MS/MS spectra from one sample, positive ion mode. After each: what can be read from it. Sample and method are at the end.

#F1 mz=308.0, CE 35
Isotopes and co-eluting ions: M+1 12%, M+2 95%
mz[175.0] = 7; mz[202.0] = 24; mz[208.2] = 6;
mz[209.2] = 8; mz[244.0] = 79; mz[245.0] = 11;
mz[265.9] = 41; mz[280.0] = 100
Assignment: Reads as inorganic or metal-containing ion. This scan alone may not settle the call. Eluted at 1.8 min.

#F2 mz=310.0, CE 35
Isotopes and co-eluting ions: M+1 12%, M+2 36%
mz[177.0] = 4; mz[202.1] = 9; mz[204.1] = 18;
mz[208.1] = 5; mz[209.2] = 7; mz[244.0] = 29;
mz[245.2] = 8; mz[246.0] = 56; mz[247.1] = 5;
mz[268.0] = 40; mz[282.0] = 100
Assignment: Reads as inorganic or metal-containing ion. This scan alone may not settle the call. Eluted at 1.8 min.

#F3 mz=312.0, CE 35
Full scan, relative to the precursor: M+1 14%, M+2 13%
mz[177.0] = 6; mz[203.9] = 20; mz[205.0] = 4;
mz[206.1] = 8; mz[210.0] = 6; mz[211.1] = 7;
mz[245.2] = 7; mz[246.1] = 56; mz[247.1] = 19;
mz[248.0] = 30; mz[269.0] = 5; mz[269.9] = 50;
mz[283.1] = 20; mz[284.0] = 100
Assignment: Reads as inorganic or metal-containing ion. This scan alone may not settle the call. Eluted at 1.8 min.

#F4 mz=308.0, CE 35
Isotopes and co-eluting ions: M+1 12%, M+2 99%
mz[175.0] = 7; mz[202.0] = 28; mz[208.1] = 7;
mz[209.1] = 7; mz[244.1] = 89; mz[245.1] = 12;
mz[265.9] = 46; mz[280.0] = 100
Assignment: Reads as inorganic or metal-containing ion. This scan alone may not settle the call. Eluted at 1.8 min.

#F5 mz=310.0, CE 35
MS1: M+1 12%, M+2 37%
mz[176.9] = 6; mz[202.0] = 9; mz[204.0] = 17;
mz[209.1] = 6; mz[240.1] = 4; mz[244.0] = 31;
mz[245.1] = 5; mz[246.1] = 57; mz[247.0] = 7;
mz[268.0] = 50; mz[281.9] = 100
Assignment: Reads as inorganic or metal-containing ion. This scan alone may not settle the call. Eluted at 1.8 min.

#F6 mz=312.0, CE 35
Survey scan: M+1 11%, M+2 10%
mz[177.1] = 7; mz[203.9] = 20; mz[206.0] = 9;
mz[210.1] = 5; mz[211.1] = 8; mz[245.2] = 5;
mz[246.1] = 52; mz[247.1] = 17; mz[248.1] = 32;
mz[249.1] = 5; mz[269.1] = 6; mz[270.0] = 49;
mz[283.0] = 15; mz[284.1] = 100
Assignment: Reads as inorganic or metal-containing ion. This scan alone may not settle the call. Eluted at 1.8 min.

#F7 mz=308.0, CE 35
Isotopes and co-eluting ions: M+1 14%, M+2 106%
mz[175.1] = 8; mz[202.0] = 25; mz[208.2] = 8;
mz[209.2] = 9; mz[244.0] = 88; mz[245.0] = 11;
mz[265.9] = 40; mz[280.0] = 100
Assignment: Reads as inorganic or metal-containing ion. This scan alone may not settle the call. Eluted at 1.8 min.

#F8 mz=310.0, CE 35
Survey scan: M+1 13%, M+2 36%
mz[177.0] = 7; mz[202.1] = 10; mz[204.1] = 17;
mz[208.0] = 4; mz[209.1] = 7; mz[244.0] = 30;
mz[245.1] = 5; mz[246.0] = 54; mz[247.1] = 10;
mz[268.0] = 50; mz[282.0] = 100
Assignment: Reads as inorganic or metal-containing ion. This scan alone may not settle the call. Eluted at 1.8 min.

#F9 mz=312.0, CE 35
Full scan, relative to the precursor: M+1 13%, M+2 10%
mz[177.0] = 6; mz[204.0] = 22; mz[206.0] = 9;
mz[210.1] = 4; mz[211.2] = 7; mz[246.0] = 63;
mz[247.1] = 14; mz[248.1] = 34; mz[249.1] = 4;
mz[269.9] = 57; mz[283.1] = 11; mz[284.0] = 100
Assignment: Reads as inorganic or metal-containing ion. This scan alone may not settle the call. Eluted at 1.8 min.

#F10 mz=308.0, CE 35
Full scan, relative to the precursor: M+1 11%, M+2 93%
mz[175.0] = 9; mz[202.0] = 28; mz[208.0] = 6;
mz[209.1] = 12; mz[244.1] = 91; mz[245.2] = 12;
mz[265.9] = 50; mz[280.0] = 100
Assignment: Reads as inorganic or metal-containing ion. This scan alone may not settle the call. Eluted at 1.9 min.

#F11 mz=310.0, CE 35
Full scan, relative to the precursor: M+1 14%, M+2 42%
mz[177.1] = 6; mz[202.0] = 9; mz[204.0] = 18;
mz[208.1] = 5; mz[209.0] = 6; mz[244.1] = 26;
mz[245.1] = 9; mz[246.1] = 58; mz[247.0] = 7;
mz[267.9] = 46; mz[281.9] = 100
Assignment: Reads as inorganic or metal-containing ion. This scan alone may not settle the call. Eluted at 1.9 min.

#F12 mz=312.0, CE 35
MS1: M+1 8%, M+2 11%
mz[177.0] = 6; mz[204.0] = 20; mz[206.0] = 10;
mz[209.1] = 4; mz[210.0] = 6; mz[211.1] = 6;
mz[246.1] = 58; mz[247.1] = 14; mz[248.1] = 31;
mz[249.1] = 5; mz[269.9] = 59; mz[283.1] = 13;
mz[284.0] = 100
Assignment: Reads as inorganic or metal-containing ion. This scan alone may not settle the call. Eluted at 1.9 min.

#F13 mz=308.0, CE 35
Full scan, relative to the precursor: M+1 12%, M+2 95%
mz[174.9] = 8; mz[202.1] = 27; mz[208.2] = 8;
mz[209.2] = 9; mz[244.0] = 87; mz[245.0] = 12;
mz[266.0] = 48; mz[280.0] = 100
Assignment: Reads as inorganic or metal-containing ion. This scan alone may not settle the call. Eluted at 1.9 min.

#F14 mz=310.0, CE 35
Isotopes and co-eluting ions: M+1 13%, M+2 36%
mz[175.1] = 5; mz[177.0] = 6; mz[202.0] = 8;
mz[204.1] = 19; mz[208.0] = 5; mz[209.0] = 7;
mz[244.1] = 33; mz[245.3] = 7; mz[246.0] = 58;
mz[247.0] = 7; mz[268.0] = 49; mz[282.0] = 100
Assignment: Reads as inorganic or metal-containing ion. This scan alone may not settle the call. Eluted at 1.9 min.

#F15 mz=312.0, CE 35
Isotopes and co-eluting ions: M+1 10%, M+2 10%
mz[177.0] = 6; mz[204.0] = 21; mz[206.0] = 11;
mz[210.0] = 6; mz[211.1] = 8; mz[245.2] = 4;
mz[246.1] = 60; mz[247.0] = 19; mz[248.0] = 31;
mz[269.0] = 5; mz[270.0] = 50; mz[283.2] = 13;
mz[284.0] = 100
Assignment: Reads as inorganic or metal-containing ion. This scan alone may not settle the call. Eluted at 1.9 min.

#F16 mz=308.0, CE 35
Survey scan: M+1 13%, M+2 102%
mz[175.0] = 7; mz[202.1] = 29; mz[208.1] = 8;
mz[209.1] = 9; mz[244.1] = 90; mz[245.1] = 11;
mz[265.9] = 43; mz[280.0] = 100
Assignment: Reads as inorganic or metal-containing ion. This scan alone may not settle the call. Eluted at 1.9 min.

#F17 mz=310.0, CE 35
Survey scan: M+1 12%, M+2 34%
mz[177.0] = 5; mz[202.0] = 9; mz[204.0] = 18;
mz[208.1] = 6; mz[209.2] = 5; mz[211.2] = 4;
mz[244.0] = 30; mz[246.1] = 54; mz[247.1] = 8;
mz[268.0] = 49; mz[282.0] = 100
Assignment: Reads as inorganic or metal-containing ion. This scan alone may not settle the call. Eluted at 1.9 min.

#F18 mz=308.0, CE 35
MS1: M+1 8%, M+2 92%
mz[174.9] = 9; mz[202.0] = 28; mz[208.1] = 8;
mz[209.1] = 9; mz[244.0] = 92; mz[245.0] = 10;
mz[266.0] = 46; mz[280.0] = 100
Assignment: Reads as inorganic or metal-containing ion. This scan alone may not settle the call. Eluted at 1.9 min.

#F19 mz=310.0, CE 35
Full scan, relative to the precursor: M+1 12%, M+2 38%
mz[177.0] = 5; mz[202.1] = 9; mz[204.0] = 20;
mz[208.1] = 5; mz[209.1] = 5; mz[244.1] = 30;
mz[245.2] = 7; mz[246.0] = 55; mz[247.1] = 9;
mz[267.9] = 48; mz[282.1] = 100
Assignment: Reads as inorganic or metal-containing ion. This scan alone may not settle the call. Eluted at 1.9 min.

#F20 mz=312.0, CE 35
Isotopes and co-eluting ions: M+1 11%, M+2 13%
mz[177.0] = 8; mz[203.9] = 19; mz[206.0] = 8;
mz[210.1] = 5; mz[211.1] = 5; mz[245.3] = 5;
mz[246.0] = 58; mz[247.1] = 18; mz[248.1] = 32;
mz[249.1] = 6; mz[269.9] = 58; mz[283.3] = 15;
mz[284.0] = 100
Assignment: Reads as inorganic or metal-containing ion. This scan alone may not settle the call. Eluted at 1.9 min.

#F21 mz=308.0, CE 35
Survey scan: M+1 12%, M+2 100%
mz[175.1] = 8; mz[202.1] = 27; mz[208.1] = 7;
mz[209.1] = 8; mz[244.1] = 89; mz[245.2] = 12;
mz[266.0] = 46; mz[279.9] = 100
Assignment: Reads as inorganic or metal-containing ion. Eluted at 2.0 min.

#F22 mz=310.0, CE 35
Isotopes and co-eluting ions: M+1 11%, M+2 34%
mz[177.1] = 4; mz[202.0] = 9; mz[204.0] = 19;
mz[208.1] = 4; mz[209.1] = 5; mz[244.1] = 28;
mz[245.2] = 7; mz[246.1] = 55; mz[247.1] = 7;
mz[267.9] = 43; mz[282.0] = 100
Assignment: Reads as inorganic or metal-containing ion. This scan alone may not settle the call. Eluted at 2.0 min.

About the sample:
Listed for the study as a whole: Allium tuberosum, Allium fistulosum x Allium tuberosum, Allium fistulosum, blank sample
Mass spectrometer: LTQ-FT (Thermo Fisher Scientific)
Sample metadata: organism: Allium tuberosum; cultivar: Kinumidori; tissue: leaf
Title: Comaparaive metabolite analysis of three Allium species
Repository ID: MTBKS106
